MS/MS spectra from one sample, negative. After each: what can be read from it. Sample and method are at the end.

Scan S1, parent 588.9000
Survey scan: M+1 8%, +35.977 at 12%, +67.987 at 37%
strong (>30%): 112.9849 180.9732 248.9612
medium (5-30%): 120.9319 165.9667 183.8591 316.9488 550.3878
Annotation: Likely inorganic or metal-containing ion. Estimated probability 0.80. It comes off at 19.9 min. Collision energy 25.

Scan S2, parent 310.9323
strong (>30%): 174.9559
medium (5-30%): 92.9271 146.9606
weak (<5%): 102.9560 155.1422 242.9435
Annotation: Likely inorganic or metal-containing ion. Estimated probability 0.80. The spectrum may be mixed. It comes off at 19.9 min. Collision energy 25.

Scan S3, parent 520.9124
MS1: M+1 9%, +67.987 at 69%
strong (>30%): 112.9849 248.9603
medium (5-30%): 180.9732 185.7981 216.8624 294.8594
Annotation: Likely inorganic or metal-containing ion. Estimated probability 0.80. It comes off at 19.9 min. Collision energy 25.

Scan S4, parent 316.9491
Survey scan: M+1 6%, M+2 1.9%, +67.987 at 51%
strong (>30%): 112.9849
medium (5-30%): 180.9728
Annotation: Reads as salt cluster ion (C5HO6F6Na2-). A better scan would help confirm this. Estimated probability 0.93. It comes off at 19.9 min. Collision energy 25.

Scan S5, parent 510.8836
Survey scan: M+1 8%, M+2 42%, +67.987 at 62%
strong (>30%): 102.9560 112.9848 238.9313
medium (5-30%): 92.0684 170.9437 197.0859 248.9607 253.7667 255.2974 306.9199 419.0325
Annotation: Likely inorganic or metal-containing ion. Estimated probability 0.80. It comes off at 19.9 min. Collision energy 25.

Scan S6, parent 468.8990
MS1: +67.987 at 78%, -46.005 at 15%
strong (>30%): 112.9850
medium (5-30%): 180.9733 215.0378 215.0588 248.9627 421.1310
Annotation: Reads as salt cluster ion (C7H3O10F6Na3K-). Estimated probability 0.67. It comes off at 19.8 min. Collision energy 25.

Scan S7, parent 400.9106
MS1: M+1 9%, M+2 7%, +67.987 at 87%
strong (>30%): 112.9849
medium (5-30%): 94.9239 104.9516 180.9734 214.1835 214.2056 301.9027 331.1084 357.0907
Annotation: Likely inorganic or metal-containing ion. Estimated probability 0.80. It comes off at 19.9 min. Collision energy 25.

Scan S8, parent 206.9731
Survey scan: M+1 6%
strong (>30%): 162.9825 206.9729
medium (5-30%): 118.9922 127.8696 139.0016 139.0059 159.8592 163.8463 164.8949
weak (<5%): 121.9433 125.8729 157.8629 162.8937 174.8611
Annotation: Likely inorganic or metal-containing ion. Estimated probability 0.80. It comes off at 19.8 min. Collision energy 25.

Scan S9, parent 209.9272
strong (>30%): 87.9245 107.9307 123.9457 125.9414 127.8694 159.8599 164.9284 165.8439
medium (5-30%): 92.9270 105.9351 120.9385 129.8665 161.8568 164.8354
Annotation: Likely inorganic or metal-containing ion. Estimated probability 0.80. It comes off at 19.9 min. Collision energy 25.

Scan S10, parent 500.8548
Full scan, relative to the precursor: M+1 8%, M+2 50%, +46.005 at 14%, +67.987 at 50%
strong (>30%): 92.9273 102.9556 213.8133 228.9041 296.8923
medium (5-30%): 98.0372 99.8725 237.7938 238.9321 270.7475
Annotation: Likely inorganic or metal-containing ion. Estimated probability 0.80. It comes off at 19.9 min. Collision energy 25.

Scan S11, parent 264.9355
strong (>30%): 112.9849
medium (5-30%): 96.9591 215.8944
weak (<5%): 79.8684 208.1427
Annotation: Likely inorganic or metal-containing ion. Estimated probability 0.65. The spectrum may be mixed. It comes off at 19.9 min. Collision energy 25.

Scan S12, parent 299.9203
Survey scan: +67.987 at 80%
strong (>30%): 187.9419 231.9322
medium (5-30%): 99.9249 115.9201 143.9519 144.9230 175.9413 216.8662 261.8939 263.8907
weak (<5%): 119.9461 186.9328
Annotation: Likely inorganic or metal-containing ion. Estimated probability 0.80. It comes off at 19.8 min. Collision energy 25.

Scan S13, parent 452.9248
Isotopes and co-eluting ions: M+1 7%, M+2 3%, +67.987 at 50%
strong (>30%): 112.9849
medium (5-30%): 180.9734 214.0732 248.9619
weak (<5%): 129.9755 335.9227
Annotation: Likely inorganic or metal-containing ion. Estimated probability 0.80. It comes off at 19.9 min. Collision energy 25.

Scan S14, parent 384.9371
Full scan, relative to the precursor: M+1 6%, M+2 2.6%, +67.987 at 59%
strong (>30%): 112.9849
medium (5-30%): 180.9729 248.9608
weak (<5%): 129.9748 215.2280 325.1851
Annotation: Reads as salt cluster ion (C6O6F9Na2-). Estimated probability 0.96. It comes off at 19.9 min. Collision energy 25.

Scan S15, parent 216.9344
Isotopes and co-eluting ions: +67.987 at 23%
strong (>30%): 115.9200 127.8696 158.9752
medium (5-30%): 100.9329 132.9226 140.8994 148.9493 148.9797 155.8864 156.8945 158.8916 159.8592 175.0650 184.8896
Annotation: Likely inorganic or metal-containing ion. Estimated probability 0.80. It comes off at 19.9 min. Collision energy 25.

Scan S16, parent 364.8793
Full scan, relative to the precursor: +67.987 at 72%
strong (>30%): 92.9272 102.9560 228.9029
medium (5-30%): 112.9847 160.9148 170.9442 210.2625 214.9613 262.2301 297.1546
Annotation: Likely inorganic or metal-containing ion. A better scan would help confirm this. Estimated probability 0.78. It comes off at 19.9 min. Collision energy 25.

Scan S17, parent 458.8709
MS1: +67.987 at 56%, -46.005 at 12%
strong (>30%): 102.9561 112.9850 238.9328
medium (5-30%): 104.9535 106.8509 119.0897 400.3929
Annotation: Likely inorganic or metal-containing ion. Estimated probability 0.80. It comes off at 19.8 min. Collision energy 25.

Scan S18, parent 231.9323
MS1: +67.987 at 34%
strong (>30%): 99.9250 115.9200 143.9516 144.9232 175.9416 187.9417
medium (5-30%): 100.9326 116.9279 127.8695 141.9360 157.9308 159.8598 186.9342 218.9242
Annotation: Likely inorganic or metal-containing ion. Estimated probability 0.80. It comes off at 19.8 min. Collision energy 25.

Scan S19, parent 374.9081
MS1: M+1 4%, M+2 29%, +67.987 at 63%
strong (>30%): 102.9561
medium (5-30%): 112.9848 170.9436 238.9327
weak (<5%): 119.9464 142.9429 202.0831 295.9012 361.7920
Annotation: Reads as salt cluster ion (C5H5O10ClNa5-). Estimated probability 0.97. It comes off at 19.9 min. Collision energy 25.

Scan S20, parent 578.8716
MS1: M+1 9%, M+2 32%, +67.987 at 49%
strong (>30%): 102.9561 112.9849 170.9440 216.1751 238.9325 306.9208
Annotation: Likely inorganic or metal-containing ion. Estimated probability 0.80. It comes off at 19.9 min. Collision energy 25.

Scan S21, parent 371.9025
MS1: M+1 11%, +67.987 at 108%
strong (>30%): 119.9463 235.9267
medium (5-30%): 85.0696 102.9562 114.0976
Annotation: Likely inorganic or metal-containing ion. Estimated probability 0.65. It comes off at 19.9 min. Collision energy 25.

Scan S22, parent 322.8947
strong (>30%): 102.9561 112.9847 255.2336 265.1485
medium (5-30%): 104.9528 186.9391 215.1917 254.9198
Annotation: Likely inorganic or metal-containing ion. Estimated probability 0.80. The spectrum may be mixed. It comes off at 19.9 min. Collision energy 25.

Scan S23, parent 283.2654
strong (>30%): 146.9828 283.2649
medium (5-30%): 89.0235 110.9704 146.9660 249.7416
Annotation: Tentative composition C18H35O2-. The spectrum may be mixed. It comes off at 19.8 min. Collision energy 25.

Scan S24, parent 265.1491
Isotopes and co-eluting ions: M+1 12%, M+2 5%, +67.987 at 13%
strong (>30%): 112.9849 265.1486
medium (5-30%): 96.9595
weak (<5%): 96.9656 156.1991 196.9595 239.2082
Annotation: Likely inorganic or metal-containing ion. Estimated probability 0.80. It comes off at 19.8 min. Collision energy 25.

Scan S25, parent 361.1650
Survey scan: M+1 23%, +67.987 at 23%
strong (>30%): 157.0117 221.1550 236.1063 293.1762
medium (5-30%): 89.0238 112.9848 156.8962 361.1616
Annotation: Ion C18H26NaO6-, likely [M-H+HCOONa]- of C17H26O4; structure open. Another ion of the same compound would help confirm this. Estimated probability 0.77. It comes off at 19.8 min. Collision energy 25.
Peak assignments: 89.0238 C3H5O3-; 157.0117 C4H6NaO5-; 221.1550 C14H21O2- loss of C4H5NaO4; 236.1063 C13H16O4-•; 293.1762 C17H25O4- loss of CHNaO2; 361.1616 C18H26NaO6- precursor

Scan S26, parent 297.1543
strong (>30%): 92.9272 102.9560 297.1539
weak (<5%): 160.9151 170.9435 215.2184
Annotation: Likely inorganic or metal-containing ion. Estimated probability 0.80. The spectrum may be mixed. It comes off at 19.8 min. Collision energy 25.

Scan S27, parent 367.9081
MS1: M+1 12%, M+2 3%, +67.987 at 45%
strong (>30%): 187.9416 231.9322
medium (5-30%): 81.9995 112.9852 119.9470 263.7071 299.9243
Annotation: Likely inorganic or metal-containing ion. Estimated probability 0.80. It comes off at 19.9 min. Collision energy 25.

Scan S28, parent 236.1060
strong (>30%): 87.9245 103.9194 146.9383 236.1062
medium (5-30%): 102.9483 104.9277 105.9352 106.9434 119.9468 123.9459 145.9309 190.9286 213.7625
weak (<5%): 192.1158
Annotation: Likely inorganic or metal-containing ion. Estimated probability 0.80. The spectrum may be mixed. It comes off at 19.9 min. Collision energy 25.

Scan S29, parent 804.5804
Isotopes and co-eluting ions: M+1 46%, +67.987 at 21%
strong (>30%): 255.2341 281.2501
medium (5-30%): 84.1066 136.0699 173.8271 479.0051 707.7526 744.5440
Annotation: Likely the lipid PC 34:1 (C42H82NO8P, [M+HCOO]-). Estimated probability 0.72. It comes off at 19.8 min. Collision energy 25.
Peak assignments: 255.2341 C16H31O2-; 281.2501 C18H33O2-

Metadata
Organism: Homo sapiens
Mass spectrometer: ABI Sciex 6600 TripleTOF
Study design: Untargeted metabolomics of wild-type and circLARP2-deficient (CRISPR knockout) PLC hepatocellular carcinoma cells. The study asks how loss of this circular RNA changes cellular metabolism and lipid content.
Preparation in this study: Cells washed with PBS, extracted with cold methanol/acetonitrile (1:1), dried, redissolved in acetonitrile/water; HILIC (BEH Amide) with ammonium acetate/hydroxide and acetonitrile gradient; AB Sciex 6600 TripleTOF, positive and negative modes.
Genotype: circLARP2 knockout
Material: Cultured cells
Strain: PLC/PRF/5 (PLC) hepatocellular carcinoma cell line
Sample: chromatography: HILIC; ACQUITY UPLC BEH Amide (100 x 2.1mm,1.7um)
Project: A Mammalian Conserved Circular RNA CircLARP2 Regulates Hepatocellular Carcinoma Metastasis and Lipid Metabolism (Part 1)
